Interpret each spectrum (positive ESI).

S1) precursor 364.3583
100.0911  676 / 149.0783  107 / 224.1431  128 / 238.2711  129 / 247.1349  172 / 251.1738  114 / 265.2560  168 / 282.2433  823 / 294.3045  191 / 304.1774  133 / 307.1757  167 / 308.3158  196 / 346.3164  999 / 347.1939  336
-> Ion formula probably C24H46NO+. A better scan would help confirm this. Much of the strong signal is not assigned to this ion. Retention 13.3 min.

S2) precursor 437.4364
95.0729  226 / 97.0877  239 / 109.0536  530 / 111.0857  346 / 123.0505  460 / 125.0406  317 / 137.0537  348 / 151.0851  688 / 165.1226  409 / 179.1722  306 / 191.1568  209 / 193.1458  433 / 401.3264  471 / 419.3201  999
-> Composition C29H57O2+; not identified further. A better scan would help confirm this. Much of the strong signal is not assigned to this ion. Retention 13.3 min.

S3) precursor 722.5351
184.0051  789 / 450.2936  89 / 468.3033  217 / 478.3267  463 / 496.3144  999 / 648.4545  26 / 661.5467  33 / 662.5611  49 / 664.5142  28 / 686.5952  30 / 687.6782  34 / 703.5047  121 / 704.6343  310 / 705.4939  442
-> Ion formula probably C38H77NO9P+. A better scan would help confirm this. Retention 13.3 min.

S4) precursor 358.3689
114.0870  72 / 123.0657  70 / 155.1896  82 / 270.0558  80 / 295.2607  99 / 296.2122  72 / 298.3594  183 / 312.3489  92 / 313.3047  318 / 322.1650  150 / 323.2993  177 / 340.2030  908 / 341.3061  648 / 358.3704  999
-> Ion formula probably C22H48NO2+. Much of the strong signal is not assigned to this ion. Retention 13.3 min.

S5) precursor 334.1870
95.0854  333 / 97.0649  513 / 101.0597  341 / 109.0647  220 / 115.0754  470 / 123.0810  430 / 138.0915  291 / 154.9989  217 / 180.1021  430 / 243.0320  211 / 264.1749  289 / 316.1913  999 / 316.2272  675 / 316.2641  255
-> Low-mass fragments fit 123.0810 C8H11O+, 97.0649 C6H9O+, 95.0854 C7H11+. Retention 13.3 min.

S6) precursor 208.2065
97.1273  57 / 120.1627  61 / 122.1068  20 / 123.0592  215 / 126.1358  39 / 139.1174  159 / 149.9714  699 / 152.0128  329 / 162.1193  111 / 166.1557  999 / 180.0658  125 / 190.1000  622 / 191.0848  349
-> Ion formula probably C14H26N+. A better scan would help confirm this. Much of the strong signal is not assigned to this ion. Retention 13.4 min.

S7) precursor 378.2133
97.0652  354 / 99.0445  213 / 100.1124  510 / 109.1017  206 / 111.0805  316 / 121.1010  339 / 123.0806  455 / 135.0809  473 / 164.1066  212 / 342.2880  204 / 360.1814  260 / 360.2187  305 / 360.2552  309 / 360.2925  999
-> Low-mass fragments fit 135.0809 C9H11O+, 123.0806 C8H11O+, 121.1010 C9H13+, 109.1017 C8H13+, 100.1124 C6H14N+, 99.0445 C5H7O2+, 97.0652 C6H9O+. Retention 13.4 min.

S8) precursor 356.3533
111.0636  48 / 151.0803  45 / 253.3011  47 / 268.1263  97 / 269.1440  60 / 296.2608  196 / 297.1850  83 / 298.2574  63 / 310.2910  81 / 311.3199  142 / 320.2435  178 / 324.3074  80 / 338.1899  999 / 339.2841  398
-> Ion formula probably C22H46NO2+. Much of the strong signal is not assigned to this ion. Retention 13.4 min.

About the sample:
Sample origin: Homo sapiens
Acquired on: LTQ Orbitrap Velos
Material: cells
Time: 24 h
Treatment: SARS-CoV-2 infection (USA-WA1/2020)
Strain: HEK293T-ACE2
Project: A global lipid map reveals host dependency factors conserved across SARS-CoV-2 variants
